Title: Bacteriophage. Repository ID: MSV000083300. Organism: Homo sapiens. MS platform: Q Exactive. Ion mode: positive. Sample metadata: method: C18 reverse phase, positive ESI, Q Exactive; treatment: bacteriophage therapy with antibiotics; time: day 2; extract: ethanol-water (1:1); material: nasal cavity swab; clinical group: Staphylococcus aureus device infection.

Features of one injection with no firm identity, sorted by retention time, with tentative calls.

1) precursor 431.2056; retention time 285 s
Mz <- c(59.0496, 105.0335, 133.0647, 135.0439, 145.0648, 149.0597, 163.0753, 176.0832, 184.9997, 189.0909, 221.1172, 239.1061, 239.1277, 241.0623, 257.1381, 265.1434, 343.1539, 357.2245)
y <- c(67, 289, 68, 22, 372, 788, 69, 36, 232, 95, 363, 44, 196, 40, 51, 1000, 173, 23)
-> Ion formula probably C24H31O7+. Another ion of the same compound would help confirm this. (p = 0.61).
Peak formulas, by exact mass: m/z 59.0496 C3H7O+ | m/z 105.0335 C7H5O+ | m/z 133.0647 C9H9O+ | m/z 145.0648 C10H9O+ | m/z 149.0597 C9H9O2+ | m/z 163.0753 C10H11O2+ | m/z 189.0909 C12H13O2+ | m/z 221.1172 C13H17O3+ | m/z 239.1061 C16H15O2+ loss of C8H16O5 | m/z 239.1277 C13H19O4+ loss of C11H12O3 | m/z 257.1381 C13H21O5+ loss of C11H10O2 | m/z 265.1434 C15H21O4+ loss of C9H10O3 | m/z 343.1539 C20H23O5+ loss of C4H8O2

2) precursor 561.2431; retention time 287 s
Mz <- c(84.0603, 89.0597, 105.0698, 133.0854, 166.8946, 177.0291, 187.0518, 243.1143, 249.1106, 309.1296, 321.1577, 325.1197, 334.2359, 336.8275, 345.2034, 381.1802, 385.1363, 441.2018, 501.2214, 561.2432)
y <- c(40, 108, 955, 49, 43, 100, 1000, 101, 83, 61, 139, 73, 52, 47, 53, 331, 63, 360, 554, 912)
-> Losses from the precursor: C2H4O2 to 501.2214, C6H12O6 to 381.1802. Small ions: 105.0698 C8H9+, 89.0597 C4H9O2+. No confident formula. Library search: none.

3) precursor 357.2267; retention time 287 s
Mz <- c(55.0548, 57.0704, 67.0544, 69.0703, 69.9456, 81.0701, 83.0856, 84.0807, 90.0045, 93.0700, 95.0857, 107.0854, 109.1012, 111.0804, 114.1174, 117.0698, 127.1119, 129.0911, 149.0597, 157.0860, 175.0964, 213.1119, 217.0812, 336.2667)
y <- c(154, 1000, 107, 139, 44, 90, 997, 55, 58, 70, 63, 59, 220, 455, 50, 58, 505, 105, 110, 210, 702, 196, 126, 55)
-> Ion formula probably C19H33O6+. (p = 0.69).
Peak formulas, by exact mass: m/z 55.0548 C4H7+ | m/z 57.0704 C4H9+ | m/z 67.0544 C5H7+ | m/z 69.0703 C5H9+ | m/z 81.0701 C6H9+ | m/z 83.0856 C6H11+ | m/z 93.0700 C7H9+ | m/z 95.0857 C7H11+ | m/z 107.0854 C8H11+ | m/z 109.1012 C8H13+ | m/z 111.0804 C7H11O+ | m/z 117.0698 C9H9+ | m/z 127.1119 C8H15O+ | m/z 129.0911 C7H13O2+ | m/z 149.0597 C9H9O2+ | m/z 157.0860 C8H13O3+ | m/z 175.0964 C8H15O4+ loss of C11H18O2 | m/z 213.1119 C11H17O4+ loss of C8H16O2

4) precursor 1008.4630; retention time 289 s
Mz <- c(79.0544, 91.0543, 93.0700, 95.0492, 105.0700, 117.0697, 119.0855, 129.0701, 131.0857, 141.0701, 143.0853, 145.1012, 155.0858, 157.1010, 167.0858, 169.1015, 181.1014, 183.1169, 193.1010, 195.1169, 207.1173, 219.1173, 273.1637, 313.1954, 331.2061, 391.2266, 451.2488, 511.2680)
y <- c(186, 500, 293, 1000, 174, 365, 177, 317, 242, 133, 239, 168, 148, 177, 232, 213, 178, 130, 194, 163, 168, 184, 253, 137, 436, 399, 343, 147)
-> Small ions: 169.1015 C13H13+, 167.0858 C13H11+, 157.1010 C12H13+, 155.0858 C12H11+, 145.1012 C11H13+, 143.0853 C11H11+, 141.0701 C11H9+, 131.0857 C10H11+, 129.0701 C10H9+, 119.0855 C9H11+, 117.0697 C9H9+, 105.0700 C8H9+, 95.0492 C6H7O+, 93.0700 C7H9+, 91.0543 C7H7+, 79.0544 C6H7+. No confident formula. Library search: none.

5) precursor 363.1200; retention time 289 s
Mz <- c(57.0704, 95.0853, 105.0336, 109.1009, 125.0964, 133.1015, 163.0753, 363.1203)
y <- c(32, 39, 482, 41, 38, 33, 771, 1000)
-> Ion formula probably C20H20NaO5+. Another ion of the same compound would help confirm this. (p = 0.82).
Peak formulas, by exact mass: m/z 57.0704 C4H9+ | m/z 95.0853 C7H11+ | m/z 105.0336 C7H5O+ | m/z 109.1009 C8H13+ | m/z 125.0964 C8H13O+ | m/z 133.1015 C10H13+ | m/z 163.0753 C10H11O2+ | m/z 363.1203 C20H20NaO5+ (precursor)

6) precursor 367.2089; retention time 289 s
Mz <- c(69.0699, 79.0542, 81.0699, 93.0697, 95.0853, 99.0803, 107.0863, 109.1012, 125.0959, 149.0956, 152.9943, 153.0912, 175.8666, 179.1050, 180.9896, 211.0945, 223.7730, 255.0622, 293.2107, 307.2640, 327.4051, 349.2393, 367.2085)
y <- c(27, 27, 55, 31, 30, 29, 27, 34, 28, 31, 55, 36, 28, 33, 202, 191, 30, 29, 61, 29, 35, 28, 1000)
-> Likely formula C18H32O6 ([M+Na]+, ion C18H32NaO6+). (p = 0.88).
Peak formulas, by exact mass: m/z 69.0699 C5H9+ | m/z 79.0542 C6H7+ | m/z 81.0699 C6H9+ | m/z 93.0697 C7H9+ | m/z 95.0853 C7H11+ | m/z 99.0803 C6H11O+ | m/z 107.0863 C8H11+ | m/z 109.1012 C8H13+ | m/z 125.0959 C8H13O+ | m/z 149.0956 C10H13O+ | m/z 153.0912 C9H13O2+ | m/z 179.1050 C9H16NaO2+ loss of C9H16O4 | m/z 211.0945 C9H16NaO4+ loss of C9H16O2 | m/z 293.2107 C18H29O3+ loss of H3NaO3 | m/z 367.2085 C18H32NaO6+ (precursor)

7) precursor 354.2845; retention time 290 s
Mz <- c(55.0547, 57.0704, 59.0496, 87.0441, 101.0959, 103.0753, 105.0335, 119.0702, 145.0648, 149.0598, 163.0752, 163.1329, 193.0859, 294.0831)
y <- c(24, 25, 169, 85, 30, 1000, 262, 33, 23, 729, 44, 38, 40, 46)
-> Ion formula probably C17H40NO6+. (p = 0.64).
Peak formulas, by exact mass: m/z 59.0496 C3H7O+ | m/z 87.0441 C4H7O2+ | m/z 103.0753 C5H11O2+ | m/z 105.0335 C7H5O+
Chance of each structure for C17H36O6 [M+NH4]+: CCCCOCCOCCOCOCCOCCOCCCC, p=34% | something else, p=66%

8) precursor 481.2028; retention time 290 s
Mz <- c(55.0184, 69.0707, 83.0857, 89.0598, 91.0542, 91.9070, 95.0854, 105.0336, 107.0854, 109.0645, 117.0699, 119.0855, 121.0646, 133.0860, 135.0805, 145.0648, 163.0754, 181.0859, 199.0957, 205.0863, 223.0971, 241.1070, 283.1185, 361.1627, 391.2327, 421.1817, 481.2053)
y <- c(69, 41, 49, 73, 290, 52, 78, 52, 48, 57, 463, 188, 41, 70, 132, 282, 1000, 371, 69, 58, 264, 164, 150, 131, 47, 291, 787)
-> Losses from the precursor: C2H4O2 to 421.1817. Formula candidates: C19H33N2O12+ 0.81. If right, neutral C19H32N2O12, [M+H]+. Assuming C19H33N2O12+: fragment formulas: 421.1817 C17H29N2O10+, 283.1185 C14H19O6+, 241.1070 C12H17O5+, 223.0971 C12H15O4+, 205.0863 C12H13O3+, 199.0957 C10H15O4+, 181.0859 C10H13O3+, 163.0754 C10H11O2+, 145.0648 C10H9O+, 135.0805 C9H11O+, 133.0860 C6H13O3+, 121.0646 C8H9O+, 119.0855 C9H11+, 117.0699 C9H9+, 109.0645 C7H9O+, 107.0854 C8H11+, 105.0336 C7H5O+, 95.0854 C7H11+, 91.0542 C7H7+, 89.0598 C4H9O2+, 83.0857 C6H11+, 69.0707 C5H9+, 55.0184 C3H3O+. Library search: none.

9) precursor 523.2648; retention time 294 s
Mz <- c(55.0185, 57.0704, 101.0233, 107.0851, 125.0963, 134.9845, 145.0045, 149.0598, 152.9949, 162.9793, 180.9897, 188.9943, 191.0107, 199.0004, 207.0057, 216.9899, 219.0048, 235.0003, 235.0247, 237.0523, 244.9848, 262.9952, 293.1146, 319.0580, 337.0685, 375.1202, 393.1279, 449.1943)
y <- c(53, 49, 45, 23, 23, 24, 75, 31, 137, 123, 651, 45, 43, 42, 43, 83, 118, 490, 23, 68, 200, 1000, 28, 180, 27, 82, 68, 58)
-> Ion formula probably C24H44O10P+. (p = 0.57).
Peak formulas, by exact mass: m/z 55.0185 C3H3O+ | m/z 57.0704 C4H9+ | m/z 101.0233 C4H5O3+ | m/z 145.0045 C5H6O3P+ | m/z 152.9949 C3H6O5P+ | m/z 162.9793 C4H4O5P+ | m/z 180.9897 C4H6O6P+ | m/z 188.9943 C6H6O5P+ | m/z 191.0107 C6H8O5P+ | m/z 199.0004 C4H8O7P+ | m/z 207.0057 C6H8O6P+ | m/z 216.9899 C7H6O6P+ | m/z 219.0048 C7H8O6P+ | m/z 235.0003 C7H8O7P+ | m/z 237.0523 C8H14O6P+ | m/z 244.9848 C8H6O7P+ | m/z 262.9952 C8H8O8P+ | m/z 449.1943 C20H34O9P+ loss of C4H10O
Chance of each structure for C24H43O10P [M+H]+: CCCCOC(=O)CC(C(=O)OCCCC)P(=O)(O)C(CC(=O)OCCCC)C(=O)OCCCC (in silico), p=22% | something else, p=78%

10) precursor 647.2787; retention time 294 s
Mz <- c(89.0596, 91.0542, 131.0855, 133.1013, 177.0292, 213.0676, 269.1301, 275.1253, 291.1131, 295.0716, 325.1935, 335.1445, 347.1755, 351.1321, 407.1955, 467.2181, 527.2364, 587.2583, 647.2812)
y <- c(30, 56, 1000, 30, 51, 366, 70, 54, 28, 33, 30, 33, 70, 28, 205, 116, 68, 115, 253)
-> Losses from the precursor: C2H4O2 to 587.2583. Small ions: 131.0855 C10H11+, 91.0542 C7H7+. No confident formula. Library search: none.

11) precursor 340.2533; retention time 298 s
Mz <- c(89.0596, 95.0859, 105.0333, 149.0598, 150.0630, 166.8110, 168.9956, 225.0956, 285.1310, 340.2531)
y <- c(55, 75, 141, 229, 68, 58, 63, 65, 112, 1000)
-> Small ions: 95.0859 C7H11+, 89.0596 C4H9O2+. No confident formula. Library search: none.

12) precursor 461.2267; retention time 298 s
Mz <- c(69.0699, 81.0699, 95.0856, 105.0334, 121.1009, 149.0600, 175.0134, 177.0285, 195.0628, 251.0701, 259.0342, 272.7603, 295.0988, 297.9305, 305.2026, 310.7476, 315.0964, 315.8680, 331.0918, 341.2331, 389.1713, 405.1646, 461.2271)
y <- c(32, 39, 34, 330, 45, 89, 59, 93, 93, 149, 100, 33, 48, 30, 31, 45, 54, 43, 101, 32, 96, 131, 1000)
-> Ion formula probably C20H39NaO8P+. Another ion of the same compound would help confirm this. (p = 0.65).
Peak formulas, by exact mass: m/z 69.0699 C5H9+ | m/z 81.0699 C6H9+ | m/z 95.0856 C7H11+ | m/z 105.0334 C7H5O+ | m/z 121.1009 C9H13+ | m/z 149.0600 C9H9O2+ | m/z 175.0134 C4H9NaO4P+ | m/z 177.0285 C4H11NaO4P+ | m/z 195.0628 C8H12NaO4+ | m/z 259.0342 C8H13NaO6P+ | m/z 315.0964 C12H21NaO6P+ loss of C8H18O2 | m/z 331.0918 C12H21NaO7P+ loss of C8H18O | m/z 341.2331 C19H33O5+ loss of CH6NaO3P | m/z 405.1646 C16H31NaO8P+ loss of C4H8 | m/z 461.2271 C20H39NaO8P+ (precursor)

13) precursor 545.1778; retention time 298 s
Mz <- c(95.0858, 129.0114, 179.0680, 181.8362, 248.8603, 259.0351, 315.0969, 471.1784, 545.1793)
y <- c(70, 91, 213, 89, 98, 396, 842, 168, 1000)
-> Losses from the precursor: C2H2O3 to 471.1784. Small ions: 95.0858 C7H11+. No confident formula. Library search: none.

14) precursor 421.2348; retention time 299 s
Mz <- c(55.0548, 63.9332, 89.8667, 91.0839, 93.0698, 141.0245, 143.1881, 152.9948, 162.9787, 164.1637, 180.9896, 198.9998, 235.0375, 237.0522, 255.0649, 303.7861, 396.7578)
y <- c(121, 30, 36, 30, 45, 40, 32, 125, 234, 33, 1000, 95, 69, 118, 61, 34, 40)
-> Ion formula probably C20H38O7P+. Another ion of the same compound would help confirm this. (p = 0.67).
Peak formulas, by exact mass: m/z 55.0548 C4H7+ | m/z 93.0698 C7H9+ | m/z 152.9948 C3H6O5P+ | m/z 162.9787 C4H4O5P+ | m/z 180.9896 C4H6O6P+ | m/z 198.9998 C4H8O7P+ | m/z 235.0375 C8H12O6P+ loss of C12H26O | m/z 237.0522 C8H14O6P+ loss of C12H24O

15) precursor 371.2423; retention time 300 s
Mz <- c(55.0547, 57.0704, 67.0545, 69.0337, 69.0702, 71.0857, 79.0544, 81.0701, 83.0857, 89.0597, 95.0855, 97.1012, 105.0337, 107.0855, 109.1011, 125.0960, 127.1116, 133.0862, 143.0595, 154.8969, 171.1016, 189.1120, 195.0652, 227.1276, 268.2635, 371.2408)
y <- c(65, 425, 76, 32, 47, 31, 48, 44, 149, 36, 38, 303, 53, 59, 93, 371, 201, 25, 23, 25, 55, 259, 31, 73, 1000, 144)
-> Ion formula probably C20H35O6+. (p = 0.77).
Peak formulas, by exact mass: m/z 55.0547 C4H7+ | m/z 57.0704 C4H9+ | m/z 67.0545 C5H7+ | m/z 69.0702 C5H9+ | m/z 79.0544 C6H7+ | m/z 81.0701 C6H9+ | m/z 83.0857 C6H11+ | m/z 97.1012 C7H13+ | m/z 105.0337 C7H5O+ | m/z 107.0855 C8H11+ | m/z 109.1011 C8H13+ | m/z 125.0960 C8H13O+ | m/z 127.1116 C8H15O+ | m/z 171.1016 C9H15O3+ | m/z 189.1120 C9H17O4+ loss of C11H18O2 | m/z 227.1276 C12H19O4+ loss of C8H16O2 | m/z 371.2408 C20H35O6+ (precursor)

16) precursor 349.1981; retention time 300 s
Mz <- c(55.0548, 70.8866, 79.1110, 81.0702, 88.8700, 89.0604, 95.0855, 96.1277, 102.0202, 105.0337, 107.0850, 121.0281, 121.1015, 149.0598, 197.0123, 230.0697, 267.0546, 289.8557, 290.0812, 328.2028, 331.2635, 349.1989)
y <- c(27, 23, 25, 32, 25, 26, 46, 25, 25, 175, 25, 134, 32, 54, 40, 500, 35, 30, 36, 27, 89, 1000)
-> Ion formula probably C18H30NaO5+. Another ion of the same compound would help confirm this.

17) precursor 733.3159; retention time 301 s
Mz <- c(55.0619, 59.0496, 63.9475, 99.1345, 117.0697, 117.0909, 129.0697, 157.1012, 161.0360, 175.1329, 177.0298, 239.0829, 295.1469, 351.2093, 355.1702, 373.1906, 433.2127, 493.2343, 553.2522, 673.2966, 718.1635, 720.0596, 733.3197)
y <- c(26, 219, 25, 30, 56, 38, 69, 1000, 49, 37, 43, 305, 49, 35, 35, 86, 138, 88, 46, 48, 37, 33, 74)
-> Small ions: 157.1012 C12H13+, 129.0697 C10H9+, 117.0697 C9H9+, 59.0496 C3H7O+. No confident formula. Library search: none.

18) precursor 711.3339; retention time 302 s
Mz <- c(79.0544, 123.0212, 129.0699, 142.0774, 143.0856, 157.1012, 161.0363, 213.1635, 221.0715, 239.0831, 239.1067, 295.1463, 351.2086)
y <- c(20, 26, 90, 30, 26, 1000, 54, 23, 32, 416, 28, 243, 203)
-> Small ions: 157.1012 C12H13+, 129.0699 C10H9+. No confident formula. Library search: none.

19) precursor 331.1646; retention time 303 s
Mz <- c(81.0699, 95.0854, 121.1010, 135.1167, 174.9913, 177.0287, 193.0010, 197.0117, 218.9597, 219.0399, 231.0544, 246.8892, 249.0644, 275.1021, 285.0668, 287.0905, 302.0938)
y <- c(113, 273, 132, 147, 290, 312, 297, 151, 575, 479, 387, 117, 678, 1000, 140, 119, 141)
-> Losses from the precursor: C4H8 to 275.1021. Small ions: 135.1167 C10H15+, 121.1010 C9H13+, 95.0854 C7H11+, 81.0699 C6H9+. No confident formula. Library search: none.
